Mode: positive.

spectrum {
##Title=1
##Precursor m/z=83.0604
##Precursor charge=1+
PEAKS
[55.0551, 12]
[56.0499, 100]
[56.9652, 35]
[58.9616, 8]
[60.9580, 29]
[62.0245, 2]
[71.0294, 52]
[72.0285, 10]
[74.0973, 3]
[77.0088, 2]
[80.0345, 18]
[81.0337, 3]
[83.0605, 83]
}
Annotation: Composition C4H7N2+; not identified further. This scan alone may not settle the call. It comes off at 226 s.

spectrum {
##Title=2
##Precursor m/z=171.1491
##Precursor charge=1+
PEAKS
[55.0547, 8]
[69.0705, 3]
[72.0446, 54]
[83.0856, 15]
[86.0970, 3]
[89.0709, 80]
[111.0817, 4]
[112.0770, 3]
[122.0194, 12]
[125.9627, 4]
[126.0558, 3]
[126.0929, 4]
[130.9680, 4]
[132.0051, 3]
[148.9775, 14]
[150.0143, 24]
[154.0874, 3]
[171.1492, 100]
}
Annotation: [M+H]+ of C9H18N2O; best candidate, uncertain: 3-Cyclohexyl-1,1-dimethylurea, CN(C)C(=O)NC1CCCCC1. Estimated probability 0.62. It comes off at 212 s.
Possible structures for C9H18N2O [M+H]+ (probability): 62% 3-Cyclohexyl-1,1-dimethylurea, CN(C)C(=O)NC1CCCCC1; 38% other
Peak assignments: 171.1492 C9H19N2O+ (precursor); 89.0709 C3H9N2O+ loss of C6H10; 86.0970 C5H12N+ loss of C4H7NO; 83.0856 C6H11+ loss of C3H8N2O; 72.0446 C3H6NO+ loss of C6H13N; 55.0547 C4H7+

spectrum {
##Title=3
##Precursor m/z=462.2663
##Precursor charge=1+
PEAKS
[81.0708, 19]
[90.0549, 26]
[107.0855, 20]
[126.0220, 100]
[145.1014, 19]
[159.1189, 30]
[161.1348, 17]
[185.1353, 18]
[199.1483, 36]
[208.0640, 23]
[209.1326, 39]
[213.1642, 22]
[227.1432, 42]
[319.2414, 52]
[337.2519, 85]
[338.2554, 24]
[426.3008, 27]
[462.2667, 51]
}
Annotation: Best ion formula, uncertain: C26H40NO4S+. Estimated probability 0.64. It comes off at 215 s.
Peak assignments: 462.2667 C26H40NO4S+ (precursor); 337.2519 C24H33O+; 319.2414 C24H31+; 227.1432 C16H19O+; 213.1642 C16H21+; 209.1326 C16H17+; 208.0640 C7H14NO4S+; 199.1483 C15H19+; 185.1353 C11H21S+; 145.1014 C11H13+; 126.0220 C2H8NO3S+; 107.0855 C8H11+; 90.0549 C3H8NO2+; 81.0708 C6H9+

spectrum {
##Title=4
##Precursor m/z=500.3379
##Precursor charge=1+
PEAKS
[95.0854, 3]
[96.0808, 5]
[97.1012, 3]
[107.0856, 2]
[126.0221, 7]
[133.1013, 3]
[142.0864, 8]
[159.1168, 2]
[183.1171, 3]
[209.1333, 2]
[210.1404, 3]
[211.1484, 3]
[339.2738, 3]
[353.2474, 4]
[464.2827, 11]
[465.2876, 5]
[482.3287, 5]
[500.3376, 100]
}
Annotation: Best ion formula, uncertain: C30H46NO5+. Another ion of the same compound would help confirm this. Estimated probability 0.58. It comes off at 246 s.
Peak assignments: 500.3376 C30H46NO5+ (precursor); 482.3287 C30H44NO4+ loss of H2O; 353.2474 C24H33O2+; 211.1484 C16H19+; 210.1404 C16H18+•; 209.1333 C16H17+; 183.1171 C14H15+; 159.1168 C12H15+; 142.0864 C7H12NO2+; 133.1013 C10H13+; 107.0856 C8H11+; 97.1012 C7H13+; 96.0808 C6H10N+; 95.0854 C7H11+

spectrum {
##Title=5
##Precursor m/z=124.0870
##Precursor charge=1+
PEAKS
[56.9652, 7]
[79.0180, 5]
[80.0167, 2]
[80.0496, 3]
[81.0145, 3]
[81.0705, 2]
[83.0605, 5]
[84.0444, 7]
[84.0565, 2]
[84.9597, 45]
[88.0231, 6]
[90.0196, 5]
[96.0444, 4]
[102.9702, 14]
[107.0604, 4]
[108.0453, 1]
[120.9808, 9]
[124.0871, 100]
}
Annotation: Best ion formula, uncertain: C6H10N3+. Possibly formed in the source. It comes off at 266 s.

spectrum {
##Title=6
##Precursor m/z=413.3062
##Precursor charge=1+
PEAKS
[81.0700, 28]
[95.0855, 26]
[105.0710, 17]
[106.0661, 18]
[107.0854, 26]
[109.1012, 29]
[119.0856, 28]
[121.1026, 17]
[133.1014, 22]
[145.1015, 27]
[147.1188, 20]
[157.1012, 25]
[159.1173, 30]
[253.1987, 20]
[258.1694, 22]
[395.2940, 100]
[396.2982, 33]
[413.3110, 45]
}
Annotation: C27H41O3+; most likely C27H44O5 as [M+H-2H2O]+. No structure assigned. Estimated probability 0.85. It comes off at 259 s.
Possible structures (probability): 19% Calcipotriol, C=C1C(=CC=C2CCCC3(C)C2CCC3C(C)C=CC(O)C2CC2)CC(O)CC1O as [M+H]+; 9% 7beta,12alpha-Dihydroxy-3-oxo-5beta-cholestan-26-oic acid, CC(CCCC(C)C1CCC2C3C(O)CC4CC(=O)CCC4(C)C3CC(O)C12C)C(=O)O as [M+H-2H2O]+; 72% other
Peak assignments: 395.2940 C27H39O2+ loss of H2O; 159.1173 C12H15+; 157.1012 C12H13+; 145.1015 C11H13+; 133.1014 C10H13+; 119.0856 C9H11+; 109.1012 C8H13+; 107.0854 C8H11+; 105.0710 C8H9+; 95.0855 C7H11+; 81.0700 C6H9+

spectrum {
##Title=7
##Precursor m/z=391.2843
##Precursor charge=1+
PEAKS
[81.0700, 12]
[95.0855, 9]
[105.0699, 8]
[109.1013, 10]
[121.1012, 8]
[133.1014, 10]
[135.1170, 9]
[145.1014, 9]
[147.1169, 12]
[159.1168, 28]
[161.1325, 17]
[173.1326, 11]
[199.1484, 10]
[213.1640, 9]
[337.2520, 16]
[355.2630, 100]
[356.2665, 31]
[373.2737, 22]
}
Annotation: [M+H-H2O]+ of C24H40O5; probably cholic acid, CC(CCC(=O)O)C1CCC2C3C(O)CC4CC(O)CCC4(C)C3CC(O)C12C or a near isomer. Class: Steroids and steroid derivatives. Estimated probability 0.75. It comes off at 239 s.
Possible structures (probability): 35% cholic acid, CC(CCC(=O)O)C1CCC2C3C(O)CC4CC(O)CCC4(C)C3CC(O)C12C as [M+H-H2O]+; 4% CC(CCC(=O)O)C1CCC2C3CCC4CC(O)CCC4(C)C34OC4CC12C as [M+H]+; 4% 3beta-Hydroxy-11-oxo-5beta-cholan-24-oic Acid, CC(CCC(=O)O)C1CCC2C3CCC4CC(O)CCC4(C)C3C(=O)CC12C as [M+H]+; 4% CC(CCC(=O)O)C1CCC2C3C(O)CC4CC(O)CCC4(C)C3C(O)CC12C as [M+H-H2O]+; 4% 3alpha,12alpha,15alpha-Trihydroxy-5beta-cholan-24-oic Acid, CC(CCC(=O)O)C1CC(O)C2C3CCC4CC(O)CCC4(C)C3CC(O)C12C as [M+H-H2O]+; 49% other
Peak assignments: 373.2737 C24H37O3+ loss of H2O; 355.2630 C24H35O2+ loss of 2 H2O; 337.2520 C24H33O+ loss of 3 H2O; 213.1640 C16H21+; 199.1484 C15H19+; 173.1326 C13H17+; 161.1325 C12H17+; 159.1168 C12H15+; 147.1169 C11H15+; 145.1014 C11H13+; 135.1170 C10H15+; 133.1014 C10H13+; 121.1012 C9H13+; 109.1013 C8H13+; 105.0699 C8H9+; 95.0855 C7H11+; 81.0700 C6H9+

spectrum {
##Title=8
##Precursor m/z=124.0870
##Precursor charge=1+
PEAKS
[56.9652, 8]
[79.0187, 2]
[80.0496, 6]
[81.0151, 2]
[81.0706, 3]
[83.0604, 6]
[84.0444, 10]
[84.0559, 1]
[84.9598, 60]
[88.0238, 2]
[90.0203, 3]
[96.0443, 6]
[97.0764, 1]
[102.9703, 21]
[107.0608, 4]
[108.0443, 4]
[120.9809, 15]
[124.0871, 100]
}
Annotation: Best ion formula, uncertain: C6H10N3+. It comes off at 218 s.

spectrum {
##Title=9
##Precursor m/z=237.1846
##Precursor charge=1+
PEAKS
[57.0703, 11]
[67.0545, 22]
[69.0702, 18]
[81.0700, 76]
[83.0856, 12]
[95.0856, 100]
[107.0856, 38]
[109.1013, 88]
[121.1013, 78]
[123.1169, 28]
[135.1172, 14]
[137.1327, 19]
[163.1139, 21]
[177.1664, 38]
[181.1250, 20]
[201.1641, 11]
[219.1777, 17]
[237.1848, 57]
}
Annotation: C15H25O2+; most likely C15H24O2 as [M+H]+. No structure assigned. Estimated probability 0.86. It comes off at 275 s.
Peak assignments: 237.1848 C15H25O2+ (precursor); 201.1641 C15H21+ loss of 2 H2O; 137.1327 C10H17+; 135.1172 C10H15+; 123.1169 C9H15+; 121.1013 C9H13+; 109.1013 C8H13+; 107.0856 C8H11+; 95.0856 C7H11+; 83.0856 C6H11+; 81.0700 C6H9+; 69.0702 C5H9+; 67.0545 C5H7+; 57.0703 C4H9+

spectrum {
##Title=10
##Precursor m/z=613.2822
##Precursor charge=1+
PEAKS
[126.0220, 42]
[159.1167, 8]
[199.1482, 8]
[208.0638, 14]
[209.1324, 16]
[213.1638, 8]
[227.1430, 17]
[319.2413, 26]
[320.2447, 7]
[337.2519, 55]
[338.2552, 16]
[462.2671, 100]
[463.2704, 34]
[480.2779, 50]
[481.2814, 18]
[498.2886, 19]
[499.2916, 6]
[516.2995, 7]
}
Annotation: Tentatively 3-Sulfocholyltaurine, CC(CCC(=O)NCCS(=O)(=O)O)C1CCC2C3C(O)CC4CC(OS(=O)(=O)O)CCC4(C)C3CC(O)C12C or a related isomer (C26H45NO10S2, [M+NH4]+). Class: Steroids and steroid derivatives. Estimated probability 0.52. It comes off at 214 s.
Possible structures for C26H45NO10S2 [M+NH4]+ (probability): 28% 3-Sulfocholyltaurine, CC(CCC(=O)NCCS(=O)(=O)O)C1CCC2C3C(O)CC4CC(OS(=O)(=O)O)CCC4(C)C3CC(O)C12C; 14% CC(CCC(=O)NCCS(=O)(=O)O)C1CCC2C3C(OS(=O)(=O)O)CC4CC(O)CCC4(C)C3CC(O)C12C; 3% CC(CCC(=O)NCCS(=O)(=O)O)C1CCC2C3C(O)CC4CC(O)CCC4(C)C3CC(OS(=O)(=O)O)C12C (in silico); 55% other
Peak assignments: 516.2995 C26H46NO7S+ loss of H3NO3S; 498.2886 C23H48NO6S2+; 480.2779 C22H42NO10+; 462.2671 C22H40NO9+; 227.1430 C16H19O+; 213.1638 C16H21+; 208.0638 C7H14NO4S+; 199.1482 C15H19+; 159.1167 C12H15+; 126.0220 C2H8NO3S+

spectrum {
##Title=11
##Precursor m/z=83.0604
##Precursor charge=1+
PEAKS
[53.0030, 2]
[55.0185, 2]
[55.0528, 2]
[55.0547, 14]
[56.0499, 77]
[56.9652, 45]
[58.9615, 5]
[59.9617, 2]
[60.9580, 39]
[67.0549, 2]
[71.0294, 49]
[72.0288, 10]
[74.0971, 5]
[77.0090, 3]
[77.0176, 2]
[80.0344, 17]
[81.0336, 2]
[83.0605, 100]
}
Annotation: Composition C4H7N2+; not identified further. This scan alone may not settle the call. It comes off at 258 s.

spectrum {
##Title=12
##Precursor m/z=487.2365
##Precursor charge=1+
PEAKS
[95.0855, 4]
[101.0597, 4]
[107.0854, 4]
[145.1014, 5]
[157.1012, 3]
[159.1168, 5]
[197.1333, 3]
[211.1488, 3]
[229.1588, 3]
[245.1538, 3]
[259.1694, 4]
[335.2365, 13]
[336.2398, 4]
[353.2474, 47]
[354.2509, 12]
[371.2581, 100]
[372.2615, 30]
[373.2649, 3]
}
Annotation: Best ion formula, uncertain: C24H39O8S+. This scan alone may not settle the call. It comes off at 222 s.

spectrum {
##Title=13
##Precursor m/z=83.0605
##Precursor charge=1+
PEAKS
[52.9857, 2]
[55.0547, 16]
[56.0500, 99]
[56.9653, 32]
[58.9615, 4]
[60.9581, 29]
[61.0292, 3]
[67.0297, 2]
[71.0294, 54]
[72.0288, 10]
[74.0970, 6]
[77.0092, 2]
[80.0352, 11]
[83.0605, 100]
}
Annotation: Composition C4H7N2+; not identified further. This scan alone may not settle the call. It comes off at 247 s.

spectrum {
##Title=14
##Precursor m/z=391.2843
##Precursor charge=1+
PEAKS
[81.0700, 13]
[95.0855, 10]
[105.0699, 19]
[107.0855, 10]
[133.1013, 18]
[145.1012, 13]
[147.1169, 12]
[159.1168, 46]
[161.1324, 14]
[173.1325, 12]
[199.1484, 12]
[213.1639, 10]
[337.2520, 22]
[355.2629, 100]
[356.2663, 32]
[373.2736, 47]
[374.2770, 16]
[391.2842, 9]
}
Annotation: [M+H-H2O]+ of C24H40O5; probably cholic acid, CC(CCC(=O)O)C1CCC2C3C(O)CC4CC(O)CCC4(C)C3CC(O)C12C or a near isomer. Estimated probability 0.74. It comes off at 249 s.
Possible structures (probability): 35% cholic acid, CC(CCC(=O)O)C1CCC2C3C(O)CC4CC(O)CCC4(C)C3CC(O)C12C as [M+H-H2O]+; 4% CC(CCC(=O)O)C1CCC2C3CCC4CC(O)CCC4(C)C34OC4CC12C as [M+H]+; 4% 3beta-Hydroxy-11-oxo-5beta-cholan-24-oic Acid, CC(CCC(=O)O)C1CCC2C3CCC4CC(O)CCC4(C)C3C(=O)CC12C as [M+H]+; 4% CC(CCC(=O)O)C1CCC2C3C(O)CC4CC(O)CCC4(C)C3C(O)CC12C as [M+H-H2O]+; 4% 3alpha,12alpha,15alpha-Trihydroxy-5beta-cholan-24-oic Acid, CC(CCC(=O)O)C1CC(O)C2C3CCC4CC(O)CCC4(C)C3CC(O)C12C as [M+H-H2O]+; 49% other
Peak assignments: 391.2842 C24H39O4+ (precursor); 373.2736 C24H37O3+ loss of H2O; 355.2629 C24H35O2+ loss of 2 H2O; 337.2520 C24H33O+ loss of 3 H2O; 213.1639 C16H21+; 199.1484 C15H19+; 173.1325 C13H17+; 161.1324 C12H17+; 159.1168 C12H15+; 147.1169 C11H15+; 145.1012 C11H13+; 133.1013 C10H13+; 107.0855 C8H11+; 105.0699 C8H9+; 95.0855 C7H11+; 81.0700 C6H9+

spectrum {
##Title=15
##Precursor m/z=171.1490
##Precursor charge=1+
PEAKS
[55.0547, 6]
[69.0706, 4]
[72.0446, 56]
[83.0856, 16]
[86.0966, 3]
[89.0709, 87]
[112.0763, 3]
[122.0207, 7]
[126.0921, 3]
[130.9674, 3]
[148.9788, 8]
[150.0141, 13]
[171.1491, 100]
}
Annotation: [M+H]+ of C9H18N2O; best candidate, uncertain: 3-Cyclohexyl-1,1-dimethylurea, CN(C)C(=O)NC1CCCCC1. Estimated probability 0.62. It comes off at 260 s.
Possible structures for C9H18N2O [M+H]+ (probability): 62% 3-Cyclohexyl-1,1-dimethylurea, CN(C)C(=O)NC1CCCCC1; 38% other
Peak assignments: 171.1491 C9H19N2O+ (precursor); 89.0709 C3H9N2O+ loss of C6H10; 83.0856 C6H11+ loss of C3H8N2O; 72.0446 C3H6NO+ loss of C6H13N; 69.0706 C5H9+; 55.0547 C4H7+

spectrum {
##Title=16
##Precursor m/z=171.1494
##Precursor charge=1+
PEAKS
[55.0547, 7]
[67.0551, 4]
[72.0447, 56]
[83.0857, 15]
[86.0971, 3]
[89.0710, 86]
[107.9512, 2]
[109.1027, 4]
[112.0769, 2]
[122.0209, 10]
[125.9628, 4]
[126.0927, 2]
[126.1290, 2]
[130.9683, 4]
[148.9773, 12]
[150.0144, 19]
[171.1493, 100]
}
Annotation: [M+H]+ of C9H18N2O; best candidate, uncertain: 3-Cyclohexyl-1,1-dimethylurea, CN(C)C(=O)NC1CCCCC1. Estimated probability 0.62. It comes off at 234 s.
Possible structures for C9H18N2O [M+H]+ (probability): 62% 3-Cyclohexyl-1,1-dimethylurea, CN(C)C(=O)NC1CCCCC1; 38% other
Peak assignments: 171.1493 C9H19N2O+ (precursor); 89.0710 C3H9N2O+ loss of C6H10; 83.0857 C6H11+ loss of C3H8N2O; 72.0447 C3H6NO+ loss of C6H13N; 67.0551 C5H7+; 55.0547 C4H7+

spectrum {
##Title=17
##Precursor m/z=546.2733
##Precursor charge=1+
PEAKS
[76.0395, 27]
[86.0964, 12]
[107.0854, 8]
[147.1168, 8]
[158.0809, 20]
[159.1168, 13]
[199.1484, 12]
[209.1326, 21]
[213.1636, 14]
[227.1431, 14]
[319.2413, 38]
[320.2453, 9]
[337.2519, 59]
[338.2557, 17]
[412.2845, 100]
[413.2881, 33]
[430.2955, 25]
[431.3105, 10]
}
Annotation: Tentatively CC(CCC(=O)NCC(=O)O)C1CCC2C3C(O)CC4CC(OS(=O)(=O)O)CCC4(C)C3CC(O)C12C or a related isomer (C26H43NO9S, [M+H]+). Class: Steroids and steroid derivatives. Estimated probability 0.52. It comes off at 211 s.
Possible structures for C26H43NO9S [M+H]+ (probability): 20% CC(CCC(=O)NCC(=O)O)C1CCC2C3C(O)CC4CC(OS(=O)(=O)O)CCC4(C)C3CC(O)C12C; 6% CC(CCC(=O)NCC(=O)O)C1CCC2C3C(OS(=O)(=O)O)CC4CC(O)CCC4(C)C3CC(O)C12C; 74% other
Peak assignments: 412.2845 C23H40O6+•; 337.2519 C24H33O+; 319.2413 C24H31+; 227.1431 C16H19O+; 213.1636 C16H21+; 209.1326 C16H17+; 199.1484 C15H19+; 159.1168 C12H15+; 158.0809 C7H12NO3+; 147.1168 C11H15+; 107.0854 C8H11+; 86.0964 C5H12N+; 76.0395 C2H6NO2+

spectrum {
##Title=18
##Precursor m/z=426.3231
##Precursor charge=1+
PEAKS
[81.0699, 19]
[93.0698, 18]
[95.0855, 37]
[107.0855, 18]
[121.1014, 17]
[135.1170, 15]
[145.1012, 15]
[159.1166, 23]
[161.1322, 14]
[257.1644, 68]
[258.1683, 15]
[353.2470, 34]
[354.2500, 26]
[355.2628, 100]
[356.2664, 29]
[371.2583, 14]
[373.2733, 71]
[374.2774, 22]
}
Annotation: [M+NH4]+ of C24H40O5; best candidate, uncertain: Muricholic acid, CC(CCC(=O)O)C1CCC2C3C(O)C(O)C4CC(O)CCC4(C)C3CCC12C. This scan alone may not settle the call. Estimated probability 0.66. It comes off at 268 s.
Possible structures for C24H40O5 [M+NH4]+ (probability): 66% Muricholic acid, CC(CCC(=O)O)C1CCC2C3C(O)C(O)C4CC(O)CCC4(C)C3CCC12C; 4% CC(CCC(=O)O)C1CCC2C3C(O)CC4CC(O)CCC4(C)C3C(O)CC12C; 30% other
Peak assignments: 373.2733 C24H37O3+ loss of 2 H2O + NH3; 355.2628 C24H35O2+ loss of H9NO3; 161.1322 C12H17+; 159.1166 C12H15+; 145.1012 C11H13+; 135.1170 C10H15+; 121.1014 C9H13+; 107.0855 C8H11+; 95.0855 C7H11+; 93.0698 C7H9+; 81.0699 C6H9+

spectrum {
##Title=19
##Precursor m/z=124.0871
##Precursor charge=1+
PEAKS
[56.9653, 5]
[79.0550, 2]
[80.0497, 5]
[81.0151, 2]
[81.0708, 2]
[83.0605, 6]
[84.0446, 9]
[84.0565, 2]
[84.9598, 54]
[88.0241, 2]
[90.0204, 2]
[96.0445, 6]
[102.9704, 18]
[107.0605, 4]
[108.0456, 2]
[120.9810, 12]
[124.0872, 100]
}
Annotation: Best ion formula, uncertain: C6H10N3+. The call may need more than this one scan. It comes off at 244 s.

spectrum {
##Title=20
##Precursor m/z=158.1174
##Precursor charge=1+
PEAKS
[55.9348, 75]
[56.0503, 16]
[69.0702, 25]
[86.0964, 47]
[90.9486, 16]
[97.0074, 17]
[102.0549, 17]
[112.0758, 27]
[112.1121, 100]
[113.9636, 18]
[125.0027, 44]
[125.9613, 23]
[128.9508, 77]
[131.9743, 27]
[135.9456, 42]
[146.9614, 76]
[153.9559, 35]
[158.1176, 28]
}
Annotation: C8H16NO2+; most likely C8H15NO2 as [M+H]+. No structure assigned. Some main peaks are unassigned, so the spectrum may be mixed. It comes off at 260 s.

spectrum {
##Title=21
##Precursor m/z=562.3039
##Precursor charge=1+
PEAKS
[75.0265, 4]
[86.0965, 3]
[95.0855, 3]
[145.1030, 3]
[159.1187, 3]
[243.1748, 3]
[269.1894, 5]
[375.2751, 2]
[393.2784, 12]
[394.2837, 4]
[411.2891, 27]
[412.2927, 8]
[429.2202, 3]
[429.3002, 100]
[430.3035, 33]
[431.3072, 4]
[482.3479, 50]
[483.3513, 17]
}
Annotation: Best ion formula, uncertain: C27H48NO9S+. This scan alone may not settle the call. It comes off at 230 s.

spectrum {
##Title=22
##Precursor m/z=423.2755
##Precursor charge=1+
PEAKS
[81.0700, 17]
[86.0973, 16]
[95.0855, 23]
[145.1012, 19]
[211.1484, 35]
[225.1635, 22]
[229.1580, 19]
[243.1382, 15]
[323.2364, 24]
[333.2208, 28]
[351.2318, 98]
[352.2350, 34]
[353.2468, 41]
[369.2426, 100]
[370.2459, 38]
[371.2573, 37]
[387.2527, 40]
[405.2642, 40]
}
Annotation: Mass differences fit H2O to 405.2642, 2 H2O to 387.2527, 3 H2O to 369.2426. Small ions: 145.1012 C11H13+, 95.0855 C7H11+, 86.0973 C5H12N+, 81.0700 C6H9+. Candidate ion formulas, none certain: C25H35N4O2+ 0.26. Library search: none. It comes off at 210 s.

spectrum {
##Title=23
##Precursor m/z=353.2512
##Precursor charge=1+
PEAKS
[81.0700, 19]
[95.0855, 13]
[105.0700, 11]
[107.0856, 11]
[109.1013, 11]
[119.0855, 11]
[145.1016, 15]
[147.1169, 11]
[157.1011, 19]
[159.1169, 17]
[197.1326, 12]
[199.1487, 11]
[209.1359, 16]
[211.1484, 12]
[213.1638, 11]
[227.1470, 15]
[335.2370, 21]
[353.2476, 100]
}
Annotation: Small ions: 147.1169 C11H15+, 145.1016 C11H13+, 119.0855 C9H11+, 109.1013 C8H13+, 107.0856 C8H11+, 105.0700 C8H9+, 95.0855 C7H11+, 81.0700 C6H9+. Formula: undetermined. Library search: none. It comes off at 220 s.

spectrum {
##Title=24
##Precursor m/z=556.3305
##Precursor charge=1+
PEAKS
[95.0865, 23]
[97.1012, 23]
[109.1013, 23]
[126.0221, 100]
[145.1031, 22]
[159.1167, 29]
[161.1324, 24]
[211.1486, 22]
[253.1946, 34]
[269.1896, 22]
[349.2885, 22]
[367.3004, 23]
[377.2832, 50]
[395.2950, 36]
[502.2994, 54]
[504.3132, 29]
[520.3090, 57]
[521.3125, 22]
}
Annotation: C29H50NO7S+; most likely C29H49NO7S as [M+H]+. No structure assigned. Class: Steroids and steroid derivatives. Estimated probability 0.85. It comes off at 233 s.
Peak assignments: 520.3090 C29H46NO5S+ loss of 2 H2O; 502.2994 C29H44NO4S+ loss of 3 H2O; 395.2950 C27H39O2+; 377.2832 C27H37O+; 367.3004 C26H39O+; 349.2885 C26H37+; 269.1896 C19H25O+; 253.1946 C19H25+; 211.1486 C16H19+; 161.1324 C12H17+; 159.1167 C12H15+; 126.0221 C2H8NO3S+; 109.1013 C8H13+; 97.1012 C7H13+; 95.0865 C7H11+

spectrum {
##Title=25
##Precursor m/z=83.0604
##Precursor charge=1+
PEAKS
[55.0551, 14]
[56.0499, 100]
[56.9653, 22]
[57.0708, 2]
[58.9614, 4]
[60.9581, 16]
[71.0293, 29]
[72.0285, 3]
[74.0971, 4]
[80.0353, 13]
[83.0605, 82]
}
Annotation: [M+H]+ of C4H6N2; best candidate, uncertain: Fomepizole, Cc1cn[nH]c1. Class: Azoles. Estimated probability 0.67. It comes off at 237 s.
Possible structures for C4H6N2 [M+H]+ (probability): 67% Fomepizole, Cc1cn[nH]c1; 7% 4-methylimidazole, Cc1cnc[nH]1; 26% other
Peak assignments: 83.0605 C4H7N2+ (precursor); 56.0499 C3H6N+ loss of HCN

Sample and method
Organism or sample type: Mus musculus
Mass spectrometer: Q-Exactive
Preparation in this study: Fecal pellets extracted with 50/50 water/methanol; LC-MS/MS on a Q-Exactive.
Setting: On counter
Time: collection 11
Medium: high-fat diet
Extract: 50/50 water/methanol
Latitude and longitude as deposited: 32.84 N, 117.26 W
Dose: 6 weeks
Cage: 7
Treatment: room air control
Genotype: LDLR knockout
Material: feces
Data set: Mouse Fecal Metabolites
